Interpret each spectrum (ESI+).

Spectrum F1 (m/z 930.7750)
1. 615.496:58 C39H67O5+
2. 613.481:41 C39H65O5+
3. 601.518:45 C39H69O4+
4. 135.117:37
5. 121.101:42
6. 109.101:50 C8H13+
7. 95.086:89 C7H11+
8. 93.070:46 C7H9+
9. 81.070:100 C6H9+
10. 67.054:68 C5H7+
Annotation?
C57H104NO8+; most likely C57H100O8 as [M+NH4]+. No structure assigned. tR 10.5 min.

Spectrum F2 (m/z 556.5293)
1. 538.519:38 C34H68NO3+ loss of H2O
2. 318.301:12 C18H40NO3+
3. 300.289:33 C18H38NO2+
4. 282.279:46 C18H36NO+
5. 264.269:39 C18H34N+
6. 256.264:16 C16H34NO+
7. 95.085:17 C7H11+
8. 81.070:11 C6H9+
9. 60.045:100 C2H6NO+
10. 57.070:12 C4H9+
What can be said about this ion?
Probably Cer 34:0;O3, C34H69NO4, as [M+H]+. tR 10.5 min.

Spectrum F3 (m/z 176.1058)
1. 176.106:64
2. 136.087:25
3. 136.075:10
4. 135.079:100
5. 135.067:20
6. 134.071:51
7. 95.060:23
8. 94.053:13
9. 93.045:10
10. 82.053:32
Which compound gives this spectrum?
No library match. No confident formula. Low-mass fragments fit 136.087 C7H10N3+, 135.067 C6H7N4+, 134.071 C7H8N3+. tR 10.5 min.

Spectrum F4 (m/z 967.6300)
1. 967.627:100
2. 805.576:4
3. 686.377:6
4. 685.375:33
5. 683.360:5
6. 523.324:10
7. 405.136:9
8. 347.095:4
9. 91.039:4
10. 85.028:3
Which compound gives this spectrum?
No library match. No confident formula. Losses from the precursor: C6H10O5 to 805.576. Low-mass fragments fit 91.039 C3H7O3+, 85.028 C4H5O2+. tR 10.5 min.

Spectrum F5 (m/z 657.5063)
1. 657.506:100 C39H70NaO6+ precursor
2. 377.266:6 C21H38NaO4+
3. 337.273:5 C21H37O3+
4. 321.240:17 C18H34NaO3+
5. 303.232:8 C20H31O2+
6. 282.279:4
7. 109.101:4 C8H13+
8. 95.086:4 C7H11+
9. 81.070:5 C6H9+
10. 69.070:4 C5H9+
Identity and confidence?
Best ion formula, uncertain: C39H70NaO6+. tR 10.5 min.

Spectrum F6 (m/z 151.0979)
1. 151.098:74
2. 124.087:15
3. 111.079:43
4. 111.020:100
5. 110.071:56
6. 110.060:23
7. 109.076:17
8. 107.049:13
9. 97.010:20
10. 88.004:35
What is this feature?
Best ion formula, uncertain: C7H11N4+. tR 10.5 min.

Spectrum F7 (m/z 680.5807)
1. 662.618:7
2. 609.264:7
3. 465.137:25
4. 119.086:16 C9H11+
5. 109.101:15 C8H13+
6. 95.085:19 C7H11+
7. 81.070:26 C6H9+
8. 74.096:100
9. 67.054:7 C5H7+
10. 60.045:34
Identity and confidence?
Best ion formula, uncertain: C41H78NO6+. This scan alone may not settle the call. tR 10.6 min.

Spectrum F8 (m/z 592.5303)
1. 556.508:21 C37H66NO2+ loss of 2 H2O
2. 538.499:21 C37H64NO+ loss of 3 H2O
3. 280.263:62 C18H34NO+
4. 276.269:100 C19H34N+
5. 259.242:20 C19H31+
6. 109.101:24 C8H13+
7. 95.086:37 C7H11+
8. 83.086:23 C6H11+
9. 81.070:36 C6H9+
10. 69.070:30 C5H9+
Identity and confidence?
Best ion formula, uncertain: C37H70NO4+. tR 10.6 min.

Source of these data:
Source: Alternaria
Mass spectrometer: Q Exactive
Preparation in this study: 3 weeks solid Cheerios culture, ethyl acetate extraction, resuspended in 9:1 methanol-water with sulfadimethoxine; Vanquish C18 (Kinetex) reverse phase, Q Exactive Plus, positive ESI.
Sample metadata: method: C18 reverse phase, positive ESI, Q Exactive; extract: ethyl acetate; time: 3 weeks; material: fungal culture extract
Study: Chemical and Genetic Fungal Diversity
